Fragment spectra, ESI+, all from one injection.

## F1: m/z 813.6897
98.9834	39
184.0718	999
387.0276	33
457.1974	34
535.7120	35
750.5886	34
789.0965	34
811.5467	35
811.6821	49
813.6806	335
Probably SM 42:2;O2, C47H93N2O6P, as [M+H]+. It comes off at 300 s.
Peaks:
813.6806: C47H94N2O6P+ precursor
184.0718: C5H15NO4P+

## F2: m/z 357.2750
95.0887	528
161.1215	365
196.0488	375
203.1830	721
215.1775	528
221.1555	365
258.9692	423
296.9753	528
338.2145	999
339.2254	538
No confident formula. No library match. It comes off at 247 s.

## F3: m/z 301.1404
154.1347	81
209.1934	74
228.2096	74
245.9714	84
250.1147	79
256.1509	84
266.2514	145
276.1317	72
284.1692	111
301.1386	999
Tentative composition C16H22NaO4+. A better scan would help confirm this. It comes off at 281 s.

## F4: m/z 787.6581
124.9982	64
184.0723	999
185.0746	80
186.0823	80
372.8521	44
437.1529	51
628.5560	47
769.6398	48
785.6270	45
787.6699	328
A weak lead: SM 40:2;O2, C45H89N2O6P, [M+H]+. The selected precursor is its M+2 isotope peak. It comes off at 307 s.

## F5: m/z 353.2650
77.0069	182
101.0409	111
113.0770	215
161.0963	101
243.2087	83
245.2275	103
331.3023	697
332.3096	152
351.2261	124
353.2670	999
Tentative composition C19H38NaO4+. This ion alone may not settle the call. Much of the strong signal is not assigned to this ion. It comes off at 313 s.

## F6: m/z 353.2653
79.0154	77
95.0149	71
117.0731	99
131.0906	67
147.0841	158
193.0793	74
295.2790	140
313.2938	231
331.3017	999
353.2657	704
Tentative composition C19H38NaO4+. This ion alone may not settle the call. Much of the strong signal is not assigned to this ion. It comes off at 313 s.

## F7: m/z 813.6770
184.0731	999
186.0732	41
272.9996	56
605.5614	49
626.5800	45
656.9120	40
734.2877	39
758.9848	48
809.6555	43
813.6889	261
Tentative composition C47H94N2O6P+. It comes off at 293 s.

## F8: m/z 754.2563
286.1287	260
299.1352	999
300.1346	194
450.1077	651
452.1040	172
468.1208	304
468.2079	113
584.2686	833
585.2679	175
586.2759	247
Ranked ion formulas (unconfirmed): C34H44NO18+ 0.25. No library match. It comes off at 237 s.

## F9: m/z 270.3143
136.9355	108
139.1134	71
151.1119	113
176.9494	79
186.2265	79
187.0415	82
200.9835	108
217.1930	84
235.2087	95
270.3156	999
Tentative composition C18H40N+. A better scan would help confirm this. It comes off at 245 s.

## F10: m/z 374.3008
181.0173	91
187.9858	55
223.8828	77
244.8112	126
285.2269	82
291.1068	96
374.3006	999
Tentative composition C22H41NNaO2+. This ion alone may not settle the call. It comes off at 304 s.

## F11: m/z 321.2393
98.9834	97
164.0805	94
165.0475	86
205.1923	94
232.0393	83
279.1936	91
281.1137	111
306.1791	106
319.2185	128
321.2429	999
Tentative composition C20H33O3+. A better scan would help confirm this. It comes off at 288 s.

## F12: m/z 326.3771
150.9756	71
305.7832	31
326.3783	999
Tentative composition C22H48N+. A better scan would help confirm this. It comes off at 296 s.

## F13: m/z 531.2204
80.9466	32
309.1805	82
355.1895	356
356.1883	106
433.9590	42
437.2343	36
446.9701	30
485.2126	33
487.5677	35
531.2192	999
Tentative composition C26H36NaO10+. It comes off at 229 s.
Peaks:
531.2192: C26H36NaO10+ precursor
485.2126: C25H34NaO8+

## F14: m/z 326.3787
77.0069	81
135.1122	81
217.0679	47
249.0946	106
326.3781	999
Tentative composition C22H48N+. It comes off at 294 s.

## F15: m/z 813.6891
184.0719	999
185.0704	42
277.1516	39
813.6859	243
C47H94N2O6P+; most likely C47H93N2O6P as [M+H]+. No structure assigned. Likely class: Sphingolipids. A better scan would help confirm this. It comes off at 300 s.
Peaks:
813.6859: C47H94N2O6P+ precursor
184.0719: C5H15NO4P+

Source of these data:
Sample origin: Homo sapiens
MS platform: maXis
Study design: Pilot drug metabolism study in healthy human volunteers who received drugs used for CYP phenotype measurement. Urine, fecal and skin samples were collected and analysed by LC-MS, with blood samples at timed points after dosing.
Study: DrugMetabolism
MassIVE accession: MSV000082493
